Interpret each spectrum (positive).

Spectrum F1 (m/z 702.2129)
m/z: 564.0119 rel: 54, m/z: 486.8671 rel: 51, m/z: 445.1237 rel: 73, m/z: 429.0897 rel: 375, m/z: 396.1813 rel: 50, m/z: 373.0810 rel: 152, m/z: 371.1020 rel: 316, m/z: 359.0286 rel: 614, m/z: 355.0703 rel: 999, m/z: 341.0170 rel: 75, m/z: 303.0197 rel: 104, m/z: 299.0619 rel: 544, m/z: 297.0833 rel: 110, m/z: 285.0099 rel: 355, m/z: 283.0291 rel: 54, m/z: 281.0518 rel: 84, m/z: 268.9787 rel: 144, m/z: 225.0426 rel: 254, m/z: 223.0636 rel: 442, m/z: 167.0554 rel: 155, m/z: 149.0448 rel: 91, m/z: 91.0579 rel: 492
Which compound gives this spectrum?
Reads as siloxane background ion. tR 11.9 min.

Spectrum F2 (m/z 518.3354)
m/z: 503.2418 rel: 72, m/z: 489.2239 rel: 286, m/z: 462.2732 rel: 76, m/z: 421.3523 rel: 855, m/z: 271.2634 rel: 56 annotation: C17H35O2+, m/z: 239.1488 rel: 391 annotation: C10H23O6+, m/z: 177.1124 rel: 133 annotation: C8H17O4+, m/z: 151.0967 rel: 48 annotation: C6H15O4+, m/z: 133.0861 rel: 633, m/z: 97.1015 rel: 41 annotation: C7H13+, m/z: 89.0603 rel: 999 annotation: C4H9O2+, m/z: 85.1017 rel: 168 annotation: C6H13+
What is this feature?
[M+NH4]+ of C23H48O9S; a weak lead is CCCCCCCCCCCCCOCCOCCOCCOCCOCCOS(=O)(=O)O or something close to it. tR 11.9 min.
Candidates for C23H48O9S [M+NH4]+, with the chance of each: CCCCCCCCCCCCCOCCOCCOCCOCCOCCOS(=O)(=O)O 0.70 | none of these 0.30

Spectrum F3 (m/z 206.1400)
m/z: 206.1404 rel: 999 annotation: precursor, m/z: 191.1430 rel: 604, m/z: 189.1135 rel: 596 annotation: C10H13N4+ (loss of NH3), m/z: 165.1133 rel: 342 annotation: C8H13N4+ (loss of C2H3N), m/z: 164.1185 rel: 168 annotation: C9H14N3+ (loss of CH2N2), m/z: 164.0934 rel: 373 annotation: C7H10N5+ (loss of C3H6), m/z: 163.0975 rel: 282 annotation: C8H11N4+ (loss of C2H5N), m/z: 151.0984 rel: 123 annotation: C7H11N4+ (loss of C3H5N), m/z: 150.1026 rel: 165 annotation: C8H12N3+ (loss of C2H4N2), m/z: 148.0869 rel: 344 annotation: C8H10N3+ (loss of C2H6N2), m/z: 138.1027 rel: 166 annotation: C7H12N3+ (loss of C3H4N2), m/z: 136.0872 rel: 183 annotation: C7H10N3+ (loss of C3H6N2), m/z: 124.0867 rel: 304 annotation: C6H10N3+ (loss of C4H6N2), m/z: 123.0920 rel: 134 annotation: C7H11N2+ (loss of C3H5N3), m/z: 122.0715 rel: 242 annotation: C6H8N3+ (loss of C4H8N2), m/z: 121.0763 rel: 111 annotation: C7H9N2+ (loss of C3H7N3), m/z: 112.0872 rel: 427 annotation: C5H10N3+ (loss of C5H6N2), m/z: 110.0718 rel: 182 annotation: C5H8N3+ (loss of C5H8N2), m/z: 109.0763 rel: 238 annotation: C6H9N2+ (loss of C4H7N3), m/z: 98.0717 rel: 126 annotation: C4H8N3+ (loss of C6H8N2), m/z: 97.0765 rel: 227 annotation: C5H9N2+ (loss of C5H7N3), m/z: 95.0610 rel: 201 annotation: C5H7N2+ (loss of C5H9N3)
Identity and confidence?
Tentative composition C10H16N5+. tR 12.1 min.

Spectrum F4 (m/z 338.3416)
m/z: 338.3416 rel: 999 annotation: precursor, m/z: 321.3149 rel: 474, m/z: 303.3043 rel: 391, m/z: 163.1481 rel: 156 annotation: C12H19+ (loss of C10H25NO), m/z: 149.1325 rel: 286 annotation: C11H17+ (loss of C11H27NO), m/z: 135.1169 rel: 407 annotation: C10H15+, m/z: 125.0962 rel: 143 annotation: C8H13O+, m/z: 123.1170 rel: 177 annotation: C9H15+, m/z: 121.1014 rel: 330 annotation: C9H13+, m/z: 114.0916 rel: 239 annotation: C6H12NO+, m/z: 111.1171 rel: 329 annotation: C8H15+, m/z: 111.0808 rel: 192 annotation: C7H11O+, m/z: 109.1015 rel: 348 annotation: C8H13+, m/z: 107.0859 rel: 243 annotation: C8H11+, m/z: 100.0761 rel: 226 annotation: C5H10NO+, m/z: 97.1016 rel: 718 annotation: C7H13+, m/z: 97.0653 rel: 189 annotation: C6H9O+, m/z: 95.0860 rel: 549 annotation: C7H11+, m/z: 93.0703 rel: 197 annotation: C7H9+, m/z: 85.1017 rel: 182 annotation: C6H13+, m/z: 83.0861 rel: 701 annotation: C6H11+, m/z: 81.0704 rel: 501 annotation: C6H9+
Annotation?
Ion C22H44NO+, likely [M+H]+ of C22H43NO; structure open. tR 12.4 min.

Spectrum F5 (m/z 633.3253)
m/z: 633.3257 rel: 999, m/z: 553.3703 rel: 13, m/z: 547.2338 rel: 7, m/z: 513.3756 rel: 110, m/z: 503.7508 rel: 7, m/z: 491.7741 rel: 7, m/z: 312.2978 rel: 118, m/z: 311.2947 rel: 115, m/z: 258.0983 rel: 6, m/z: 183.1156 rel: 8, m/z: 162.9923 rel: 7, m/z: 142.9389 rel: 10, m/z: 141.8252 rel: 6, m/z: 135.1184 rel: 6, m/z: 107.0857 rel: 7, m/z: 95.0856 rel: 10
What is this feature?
Precursor loses SO3 to 553.3703. Fragments with one fitting formula: 107.0857 C8H11+, 95.0856 C7H11+. Formula: undetermined. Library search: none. tR 12.0 min.

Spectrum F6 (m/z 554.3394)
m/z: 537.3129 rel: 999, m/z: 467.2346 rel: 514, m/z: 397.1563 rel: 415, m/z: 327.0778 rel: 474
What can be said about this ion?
Tentative composition C33H49NO4P+. tR 12.3 min.

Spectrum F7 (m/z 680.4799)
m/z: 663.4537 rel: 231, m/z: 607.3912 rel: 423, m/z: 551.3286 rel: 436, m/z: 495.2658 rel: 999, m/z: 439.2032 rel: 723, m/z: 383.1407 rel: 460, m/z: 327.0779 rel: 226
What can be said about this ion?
Composition C42H67NO4P+; not identified further. tR 12.5 min.

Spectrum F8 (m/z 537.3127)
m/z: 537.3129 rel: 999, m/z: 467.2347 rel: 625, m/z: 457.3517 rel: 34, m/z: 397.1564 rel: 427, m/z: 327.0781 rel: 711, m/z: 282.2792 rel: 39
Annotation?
Ion C33H46O4P+, likely [M+H]+ of C33H45O4P; structure open. tR 12.3 min.

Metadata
Acquired on: Q Exactive
Preparation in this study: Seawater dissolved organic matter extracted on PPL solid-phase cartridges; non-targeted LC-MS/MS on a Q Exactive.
Run type: pooled QC
Project: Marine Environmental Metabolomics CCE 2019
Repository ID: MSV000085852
